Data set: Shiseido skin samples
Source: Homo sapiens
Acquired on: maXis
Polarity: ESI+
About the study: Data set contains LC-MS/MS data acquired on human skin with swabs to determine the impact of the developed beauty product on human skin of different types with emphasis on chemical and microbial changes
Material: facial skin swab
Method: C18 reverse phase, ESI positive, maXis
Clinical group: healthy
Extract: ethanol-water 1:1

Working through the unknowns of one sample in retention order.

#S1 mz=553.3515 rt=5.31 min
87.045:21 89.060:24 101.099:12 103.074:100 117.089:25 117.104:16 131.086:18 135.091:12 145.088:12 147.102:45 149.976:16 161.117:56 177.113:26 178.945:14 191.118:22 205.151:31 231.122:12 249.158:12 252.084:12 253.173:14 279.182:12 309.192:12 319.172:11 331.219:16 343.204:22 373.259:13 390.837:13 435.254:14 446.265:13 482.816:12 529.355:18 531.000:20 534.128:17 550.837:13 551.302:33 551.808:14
Small ions: 117.104 C5H13N2O+, 89.060 C4H9O2+, 87.045 C4H7O2+. Possible markers: 89.060 (polyethylene glycol unit). No confident formula. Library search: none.

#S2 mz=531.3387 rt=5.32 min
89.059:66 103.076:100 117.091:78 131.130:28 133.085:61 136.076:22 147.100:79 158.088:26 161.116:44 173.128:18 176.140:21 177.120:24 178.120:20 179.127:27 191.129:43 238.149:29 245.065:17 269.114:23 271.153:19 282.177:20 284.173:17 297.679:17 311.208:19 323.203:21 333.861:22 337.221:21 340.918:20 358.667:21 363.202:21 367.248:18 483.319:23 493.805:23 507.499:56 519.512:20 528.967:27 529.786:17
Best ion formula, uncertain: C24H51O12+.
Candidates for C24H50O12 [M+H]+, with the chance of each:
- COCCOCCOCCOCCOCCOCCOCCOCCOCCOCCOCCOC: 22%
- something else: 78%
Fragment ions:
- 89.059: C4H9O2+
- 103.076: C5H11O2+
- 117.091: C6H13O2+
- 133.085: C6H13O3+
- 147.100: C7H15O3+
- 161.116: C8H17O3+
- 179.127: C8H19O4+
- 191.129: C9H19O4+
- 245.065: C10H13O7+
- 271.153: C14H23O5+
- 311.208: C14H31O7+
- 323.203: C15H31O7+
- 337.221: C16H33O7+
- 367.248: C21H35O5+
- 483.319: C23H47O10+ (CH4O2 lost)

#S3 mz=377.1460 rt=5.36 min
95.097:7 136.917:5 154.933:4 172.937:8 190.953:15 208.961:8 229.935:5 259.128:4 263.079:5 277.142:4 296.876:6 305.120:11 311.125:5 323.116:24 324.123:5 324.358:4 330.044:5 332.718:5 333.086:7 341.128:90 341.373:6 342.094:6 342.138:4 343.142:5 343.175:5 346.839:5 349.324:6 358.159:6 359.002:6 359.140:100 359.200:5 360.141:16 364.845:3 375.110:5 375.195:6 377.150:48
Best ion formula, uncertain: C22H21N2O4+. This scan alone may not settle the call.
Candidates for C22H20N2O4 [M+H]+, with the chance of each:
- 2,5-bis(4-methylanilino)terephthalic acid, Cc1ccc(Nc2cc(C(=O)O)c(Nc3ccc(C)cc3)cc2C(=O)O)cc1: 24%
- 2,5-bis(2-methylanilino)terephthalic acid, Cc1ccccc1Nc1cc(C(=O)O)c(Nc2ccccc2C)cc1C(=O)O: 6%
- something else: 70%
Fragment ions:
- 263.079: C16H11N2O2+
- 305.120: C20H17O3+ (C2H4N2O lost)
- 311.125: C19H19O4+ (C3H2N2 lost)
- 324.123: C19H18NO4+ (C3H3N lost)
- 333.086: C19H13N2O4+ (C3H8 lost)
- 341.128: C22H17N2O2+ (2 H2O lost)
- 359.140: C22H19N2O3+ (H2O lost)
- 377.150: C22H21N2O4+ (precursor)

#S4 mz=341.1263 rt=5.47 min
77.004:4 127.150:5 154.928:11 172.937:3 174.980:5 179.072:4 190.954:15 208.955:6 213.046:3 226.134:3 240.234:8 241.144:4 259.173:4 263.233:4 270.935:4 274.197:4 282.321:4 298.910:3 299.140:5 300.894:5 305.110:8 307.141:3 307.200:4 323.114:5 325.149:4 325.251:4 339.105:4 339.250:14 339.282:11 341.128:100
Losses from the precursor: H2O to 323.114, H2S to 307.141, C6H10O5 to 179.072. Small ions: 127.150 C9H19+. No confident formula. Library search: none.

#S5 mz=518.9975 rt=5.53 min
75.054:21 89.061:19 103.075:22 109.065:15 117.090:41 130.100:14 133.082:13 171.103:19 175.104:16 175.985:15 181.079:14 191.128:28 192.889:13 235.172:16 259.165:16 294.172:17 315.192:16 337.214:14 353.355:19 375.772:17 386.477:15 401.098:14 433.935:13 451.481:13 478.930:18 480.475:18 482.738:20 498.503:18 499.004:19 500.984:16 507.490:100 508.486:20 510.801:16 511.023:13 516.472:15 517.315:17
Losses from the precursor: H2O to 500.984. Small ions: 89.061 C4H9O2+, 75.054 C2H7N2O+. Possible markers: 89.061 (polyethylene glycol unit). No confident formula. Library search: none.

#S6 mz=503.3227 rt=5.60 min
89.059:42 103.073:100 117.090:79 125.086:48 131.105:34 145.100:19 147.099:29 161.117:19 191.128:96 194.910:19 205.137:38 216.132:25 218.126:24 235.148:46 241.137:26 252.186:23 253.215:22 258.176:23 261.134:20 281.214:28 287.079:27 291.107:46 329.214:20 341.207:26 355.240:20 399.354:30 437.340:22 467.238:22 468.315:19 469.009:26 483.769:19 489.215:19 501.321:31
Best ion formula, uncertain: C24H48NaO9+. This ion alone may not settle the call.

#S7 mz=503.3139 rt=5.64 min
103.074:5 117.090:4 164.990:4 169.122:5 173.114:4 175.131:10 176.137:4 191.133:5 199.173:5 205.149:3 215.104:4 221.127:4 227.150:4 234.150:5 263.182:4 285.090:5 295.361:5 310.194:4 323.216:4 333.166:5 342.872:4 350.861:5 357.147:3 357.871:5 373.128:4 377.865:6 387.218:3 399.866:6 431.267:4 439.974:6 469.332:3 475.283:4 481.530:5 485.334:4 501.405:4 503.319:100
Best ion formula, uncertain: C26H48O7P+. This ion alone may not settle the call.

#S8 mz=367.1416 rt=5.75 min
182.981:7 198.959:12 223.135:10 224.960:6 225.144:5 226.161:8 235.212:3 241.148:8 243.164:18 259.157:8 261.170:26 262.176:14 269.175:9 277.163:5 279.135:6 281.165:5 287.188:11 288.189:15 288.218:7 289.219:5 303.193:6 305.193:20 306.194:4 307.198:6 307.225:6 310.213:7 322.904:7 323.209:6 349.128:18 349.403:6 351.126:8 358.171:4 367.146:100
Losses from the precursor: H2O to 349.128. Ranked ion formulas (unconfirmed): C15H29O6P2+ 0.18. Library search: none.

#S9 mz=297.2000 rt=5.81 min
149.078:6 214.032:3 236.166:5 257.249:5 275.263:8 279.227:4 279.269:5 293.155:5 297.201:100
The ion is C15H30NaO4+. This ion alone may not settle the call.

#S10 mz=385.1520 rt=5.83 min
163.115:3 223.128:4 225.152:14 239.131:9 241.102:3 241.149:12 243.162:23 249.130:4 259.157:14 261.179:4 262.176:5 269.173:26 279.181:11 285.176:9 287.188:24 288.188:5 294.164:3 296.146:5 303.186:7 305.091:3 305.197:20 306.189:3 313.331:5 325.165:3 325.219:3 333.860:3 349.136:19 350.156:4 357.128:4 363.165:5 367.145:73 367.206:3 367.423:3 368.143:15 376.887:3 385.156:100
Losses from the precursor: SO3 to 305.197. Ranked ion formulas (unconfirmed): C15H31O7P2+ 0.23. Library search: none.

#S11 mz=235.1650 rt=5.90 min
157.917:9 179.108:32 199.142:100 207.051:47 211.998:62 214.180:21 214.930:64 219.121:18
Best ion formula, uncertain: C13H24NaO2+. This ion alone may not settle the call.

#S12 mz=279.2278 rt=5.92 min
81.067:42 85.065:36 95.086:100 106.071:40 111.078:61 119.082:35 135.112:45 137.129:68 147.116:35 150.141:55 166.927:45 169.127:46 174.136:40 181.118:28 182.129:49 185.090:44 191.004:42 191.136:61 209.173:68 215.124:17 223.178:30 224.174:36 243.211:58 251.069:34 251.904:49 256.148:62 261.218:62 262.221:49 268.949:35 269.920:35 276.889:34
Losses from the precursor: H2O to 261.218. Small ions: 135.112 C5H15N2O2+. No confident formula. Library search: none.

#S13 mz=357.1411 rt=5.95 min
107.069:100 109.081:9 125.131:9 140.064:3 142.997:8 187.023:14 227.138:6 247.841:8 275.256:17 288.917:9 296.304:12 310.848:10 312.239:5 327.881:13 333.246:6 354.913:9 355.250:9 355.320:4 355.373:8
Small ions: 142.997 C5H3O5+, 125.131 C9H17+, 107.069 C4H11O3+. No confident formula. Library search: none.

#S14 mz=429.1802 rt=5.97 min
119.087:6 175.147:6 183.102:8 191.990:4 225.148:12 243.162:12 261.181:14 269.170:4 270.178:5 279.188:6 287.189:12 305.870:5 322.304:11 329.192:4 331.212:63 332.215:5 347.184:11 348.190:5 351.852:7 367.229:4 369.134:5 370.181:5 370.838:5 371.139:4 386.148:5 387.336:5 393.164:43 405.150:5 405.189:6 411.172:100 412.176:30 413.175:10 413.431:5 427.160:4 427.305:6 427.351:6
Losses from the precursor: H2O to 411.172. Ranked ion formulas (unconfirmed): C18H29N4O6S+ 0.11. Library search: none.

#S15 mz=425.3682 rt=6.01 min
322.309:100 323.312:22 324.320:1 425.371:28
Tentatively CCCCCCCCC=CCCCCCCCC(=O)NCCC[N+](C)(C)CC(=O)[O-] or a related isomer (C25H48N2O3, [M+H]+).
Candidates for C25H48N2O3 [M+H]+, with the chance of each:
- CCCCCCCCC=CCCCCCCCC(=O)NCCC[N+](C)(C)CC(=O)[O-]: 69%
- something else: 31%
Fragment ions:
- 322.309: C21H40NO+
- 425.371: C25H49N2O3+ (precursor)
